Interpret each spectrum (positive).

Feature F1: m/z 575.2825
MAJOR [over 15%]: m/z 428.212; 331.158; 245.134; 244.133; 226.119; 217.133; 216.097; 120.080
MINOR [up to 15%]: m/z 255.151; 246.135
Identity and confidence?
Best ion formula, uncertain: C27H39N6O8+. tR 129 s.
Ranked candidates for C27H38N6O8 [M+H]+: NC(=O)CCC(NC(=O)C1CCCN1C(=O)C1CCCN1C(=O)C(N)Cc1ccccc1)C(=O)NC(CO)C(=O)O: 0.31 | other: 0.69
Peak assignments: m/z 255.151 C16H19N2O+ | m/z 244.133 C15H18NO2+ | m/z 226.119 C10H16N3O3+ | m/z 217.133 C13H17N2O+ | m/z 216.097 C8H14N3O4+ | m/z 120.080 C8H10N+

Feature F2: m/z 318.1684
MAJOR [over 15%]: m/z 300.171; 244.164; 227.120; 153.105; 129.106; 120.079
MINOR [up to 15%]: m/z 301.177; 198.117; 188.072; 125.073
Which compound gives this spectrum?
Best ion formula, uncertain: C18H24NO4+. A better scan would help confirm this. Some main peaks are unassigned, so the spectrum may be mixed. tR 131 s.

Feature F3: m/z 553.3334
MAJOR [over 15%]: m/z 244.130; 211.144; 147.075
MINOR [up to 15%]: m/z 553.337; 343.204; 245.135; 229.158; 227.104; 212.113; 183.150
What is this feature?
Tentatively CC(C)CC(N)C(=O)N1CCCC1C(=O)NC(C(=O)N1CCCC1C(=O)NC(CCC(N)=O)C(=O)O)C(C)C or a related isomer (C26H44N6O7, [M+H]+). tR 131 s.
Ranked candidates for C26H44N6O7 [M+H]+: CC(C)CC(N)C(=O)N1CCCC1C(=O)NC(C(=O)N1CCCC1C(=O)NC(CCC(N)=O)C(=O)O)C(C)C: 0.52 | CCC(C)C(N)C(=O)N1CCCC1C(=O)NC(C(=O)N1CCCC1C(=O)NC(CCC(N)=O)C(=O)O)C(C)C (in silico): 0.07 | other: 0.41
Peak assignments: m/z 553.337 precursor | m/z 229.158 C16H21O+ | m/z 211.144 C11H19N2O2+ | m/z 183.150 C10H19N2O+ | m/z 147.075 C5H11N2O3+

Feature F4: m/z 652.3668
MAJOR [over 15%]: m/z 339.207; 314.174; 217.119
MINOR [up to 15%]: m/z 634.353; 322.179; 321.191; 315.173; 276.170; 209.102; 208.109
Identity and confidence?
Likely formula C30H49N7O9 ([M+H]+, ion C30H50N7O9+). tR 131 s.
Ranked candidates for C30H49N7O9 [M+H]+: CC(C)CC(NC(=O)C1CCCN1C(=O)C(N)CCC(N)=O)C(=O)N1CCCC1C(=O)N1CCCC1C(=O)NC(C(=O)O)C(C)O (in silico): 0.13 | other: 0.87
Peak assignments: m/z 634.353 C30H48N7O8+ (H2O lost)

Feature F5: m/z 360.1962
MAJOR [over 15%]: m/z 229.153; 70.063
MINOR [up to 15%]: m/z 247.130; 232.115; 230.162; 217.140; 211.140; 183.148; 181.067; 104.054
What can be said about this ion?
Best ion formula, uncertain: C16H30N3O4S+. tR 131 s.
Ranked candidates for C16H29N3O4S [M+H]+: Met-Pro-Ile, CCC(C)C(NC(=O)C1CCCN1C(=O)C(N)CCSC)C(=O)O: 0.30 | CSCCC(N)C(=O)N1CCC(C(=O)NC(C(=O)O)C(C)C)CC1: 0.12 | Met-Pro-Leu, CSCCC(N)C(=O)N1CCCC1C(=O)NC(CC(C)C)C(=O)O: 0.06 | other: 0.52
Peak assignments: m/z 247.130 C15H19O3+ | m/z 232.115 C14H18NS+ | m/z 229.153 C11H21N2O3+ | m/z 183.148 C10H19N2O+ | m/z 181.067 C10H13OS+ | m/z 104.054 C4H10NS+

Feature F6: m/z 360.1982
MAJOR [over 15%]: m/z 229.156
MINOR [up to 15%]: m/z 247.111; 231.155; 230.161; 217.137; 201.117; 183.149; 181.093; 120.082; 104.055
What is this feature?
Best ion formula, uncertain: C16H30N3O4S+. tR 133 s.
Ranked candidates for C16H29N3O4S [M+H]+: Met-Pro-Ile, CCC(C)C(NC(=O)C1CCCN1C(=O)C(N)CCSC)C(=O)O: 0.21 | CSCCC(N)C(=O)N1CCC(C(=O)NC(C(=O)O)C(C)C)CC1: 0.17 | Met-Pro-Leu, CSCCC(N)C(=O)N1CCCC1C(=O)NC(CC(C)C)C(=O)O: 0.05 | other: 0.57
Peak assignments: m/z 247.111 C10H19N2O3S+ | m/z 231.155 C11H23N2OS+ | m/z 229.156 C11H21N2O3+ | m/z 217.137 C10H21N2OS+ | m/z 183.149 C10H19N2O+ | m/z 104.055 C4H10NS+

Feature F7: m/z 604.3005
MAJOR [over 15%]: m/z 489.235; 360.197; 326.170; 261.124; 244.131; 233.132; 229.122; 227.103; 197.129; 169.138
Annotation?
Likely formula C29H41N5O9 ([M+H]+, ion C29H42N5O9+). Likely class: Polypeptides. A better scan would help confirm this. tR 134 s.
Ranked candidates for C29H41N5O9 [M+H]+: beta-casochemotide-1, CC(C)C(NC(=O)C1CCCN1C(=O)C(N)Cc1ccc(O)cc1)C(=O)NC(CCC(=O)O)C(=O)N1CCCC1C(=O)O: 0.37 | other: 0.63
Peak assignments: m/z 489.235 C24H33N4O7+ | m/z 261.124 C14H17N2O3+ | m/z 233.132 C18H17+ | m/z 229.122 C15H17O2+ | m/z 227.103 C10H15N2O4+ | m/z 197.129 C10H17N2O2+

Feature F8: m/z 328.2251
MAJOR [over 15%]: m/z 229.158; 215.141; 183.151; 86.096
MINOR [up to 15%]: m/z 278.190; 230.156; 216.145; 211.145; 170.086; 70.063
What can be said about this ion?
Tentatively Ile-Pro-Val, CCC(C)C(N)C(=O)N1CCCC1C(=O)NC(C(=O)O)C(C)C or a related isomer (C16H29N3O4, [M+H]+). A better scan would help confirm this. tR 135 s.
Ranked candidates for C16H29N3O4 [M+H]+: Ile-Pro-Val, CCC(C)C(N)C(=O)N1CCCC1C(=O)NC(C(=O)O)C(C)C: 0.22 | Leu-Pro-Val, CC(C)CC(N)C(=O)N1CCCC1C(=O)NC(C(=O)O)C(C)C: 0.10 | other: 0.68
Peak assignments: m/z 230.156 C15H20NO+ (CH10N2O3 lost) | m/z 211.145 C11H19N2O2+ | m/z 183.151 C10H19N2O+ | m/z 86.096 C5H12N+

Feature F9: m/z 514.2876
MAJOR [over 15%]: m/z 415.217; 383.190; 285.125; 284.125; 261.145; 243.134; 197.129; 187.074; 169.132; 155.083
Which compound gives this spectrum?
Likely formula C23H39N5O8 ([M+H]+, ion C23H40N5O8+). A better scan would help confirm this. tR 137 s.
Peak assignments: m/z 415.217 C18H31N4O7+ (C5H9NO lost) | m/z 383.190 C17H27N4O6+ | m/z 284.125 C12H18N3O5+ | m/z 261.145 C11H21N2O5+ | m/z 243.134 C11H19N2O4+ | m/z 197.129 C10H17N2O2+ | m/z 155.083 C7H11N2O2+

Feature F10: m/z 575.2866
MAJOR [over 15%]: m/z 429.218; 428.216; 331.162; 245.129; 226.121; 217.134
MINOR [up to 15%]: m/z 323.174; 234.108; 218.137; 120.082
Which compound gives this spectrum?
[M+H]+ of C27H38N6O8; probably NC(=O)CCC(NC(=O)C1CCCN1C(=O)C1CCCN1C(=O)C(N)Cc1ccccc1)C(=O)NC(CO)C(=O)O or a near isomer. Likely class: Polypeptides. tR 138 s.
Ranked candidates for C27H38N6O8 [M+H]+: NC(=O)CCC(NC(=O)C1CCCN1C(=O)C1CCCN1C(=O)C(N)Cc1ccccc1)C(=O)NC(CO)C(=O)O: 0.75 | other: 0.25
Peak assignments: m/z 245.129 C14H17N2O2+ | m/z 234.108 C8H16N3O5+ | m/z 217.134 C13H17N2O+ | m/z 120.082 C8H10N+

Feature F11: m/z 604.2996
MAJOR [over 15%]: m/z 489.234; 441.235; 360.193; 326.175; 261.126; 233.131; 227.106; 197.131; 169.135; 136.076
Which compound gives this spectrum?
[M+H]+ of C29H41N5O9; probably beta-casochemotide-1, CC(C)C(NC(=O)C1CCCN1C(=O)C(N)Cc1ccc(O)cc1)C(=O)NC(CCC(=O)O)C(=O)N1CCCC1C(=O)O or a near isomer. Likely class: Polypeptides. tR 139 s.
Ranked candidates for C29H41N5O9 [M+H]+: beta-casochemotide-1, CC(C)C(NC(=O)C1CCCN1C(=O)C(N)Cc1ccc(O)cc1)C(=O)NC(CCC(=O)O)C(=O)N1CCCC1C(=O)O: 0.74 | other: 0.26
Peak assignments: m/z 489.234 C24H33N4O7+ | m/z 233.131 C18H17+ | m/z 227.106 C15H15O2+ | m/z 197.131 C15H17+ | m/z 169.135 C9H17N2O+ | m/z 136.076 C8H10NO+

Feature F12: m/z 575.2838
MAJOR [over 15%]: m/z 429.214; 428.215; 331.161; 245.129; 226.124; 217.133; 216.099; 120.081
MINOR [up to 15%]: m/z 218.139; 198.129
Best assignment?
Best ion formula, uncertain: C27H39N6O8+. A better scan would help confirm this. tR 139 s.
Ranked candidates for C27H38N6O8 [M+H]+: NC(=O)CCC(NC(=O)C1CCCN1C(=O)C1CCCN1C(=O)C(N)Cc1ccccc1)C(=O)NC(CO)C(=O)O: 0.34 | other: 0.66
Peak assignments: m/z 429.214 C22H29N4O5+ | m/z 245.129 C14H17N2O2+ | m/z 226.124 C15H16NO+ | m/z 217.133 C13H17N2O+ | m/z 198.129 C14H16N+ | m/z 120.081 C8H10N+

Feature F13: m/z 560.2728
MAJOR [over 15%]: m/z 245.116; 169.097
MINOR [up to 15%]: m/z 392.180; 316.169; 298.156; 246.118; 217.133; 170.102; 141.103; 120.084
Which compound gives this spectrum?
[M+H]+ of C27H37N5O8; probably CC(N)C(=O)N1CCCC1C(=O)NC(Cc1ccccc1)C(=O)N1CCCC1C(=O)NC(CCC(=O)O)C(=O)O or a near isomer. Likely class: Polypeptides. tR 141 s.
Ranked candidates for C27H37N5O8 [M+H]+: CC(N)C(=O)N1CCCC1C(=O)NC(Cc1ccccc1)C(=O)N1CCCC1C(=O)NC(CCC(=O)O)C(=O)O: 0.78 | other: 0.22
Peak assignments: m/z 217.133 C13H17N2O+ | m/z 169.097 C8H13N2O2+ | m/z 141.103 C7H13N2O+

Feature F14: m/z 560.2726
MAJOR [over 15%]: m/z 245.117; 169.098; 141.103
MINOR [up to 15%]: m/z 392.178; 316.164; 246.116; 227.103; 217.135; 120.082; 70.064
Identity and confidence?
[M+H]+ of C27H37N5O8; probably CC(N)C(=O)N1CCCC1C(=O)NC(Cc1ccccc1)C(=O)N1CCCC1C(=O)NC(CCC(=O)O)C(=O)O or a near isomer. tR 143 s.
Ranked candidates for C27H37N5O8 [M+H]+: CC(N)C(=O)N1CCCC1C(=O)NC(Cc1ccccc1)C(=O)N1CCCC1C(=O)NC(CCC(=O)O)C(=O)O: 0.78 | other: 0.22
Peak assignments: m/z 245.117 C15H17O3+ | m/z 227.103 C10H15N2O4+ | m/z 217.135 C13H17N2O+ | m/z 169.098 C8H13N2O2+ | m/z 141.103 C7H13N2O+ | m/z 120.082 C8H10N+

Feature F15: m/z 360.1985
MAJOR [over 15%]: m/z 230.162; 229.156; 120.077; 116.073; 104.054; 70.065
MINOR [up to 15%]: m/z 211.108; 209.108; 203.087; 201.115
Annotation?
Best ion formula, uncertain: C16H30N3O4S+. A better scan would help confirm this. tR 148 s.
Ranked candidates for C16H29N3O4S [M+H]+: Met-Pro-Ile, CCC(C)C(NC(=O)C1CCCN1C(=O)C(N)CCSC)C(=O)O: 0.24 | Met-Pro-Leu, CSCCC(N)C(=O)N1CCCC1C(=O)NC(CC(C)C)C(=O)O: 0.07 | CSCCC(N)C(=O)N1CCC(C(=O)NC(C(=O)O)C(C)C)CC1: 0.03 | other: 0.66
Peak assignments: m/z 229.156 C11H21N2O3+ | m/z 211.108 C10H15N2O3+ | m/z 209.108 C14H13N2+ | m/z 120.077 C3H10N3O2+ | m/z 104.054 C4H10NS+ | m/z 70.065 C4H8N+

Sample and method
Source: Pseudomonas aeruginosa
Instrument: microTOF LC
Preparation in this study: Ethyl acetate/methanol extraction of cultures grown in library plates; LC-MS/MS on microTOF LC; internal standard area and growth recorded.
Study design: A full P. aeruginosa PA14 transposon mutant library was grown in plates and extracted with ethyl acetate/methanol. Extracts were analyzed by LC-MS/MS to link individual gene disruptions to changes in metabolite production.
Strain: PA14
Extract: ethyl acetate/methanol
Genotype: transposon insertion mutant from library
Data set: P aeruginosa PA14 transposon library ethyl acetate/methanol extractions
Tags: proteomics
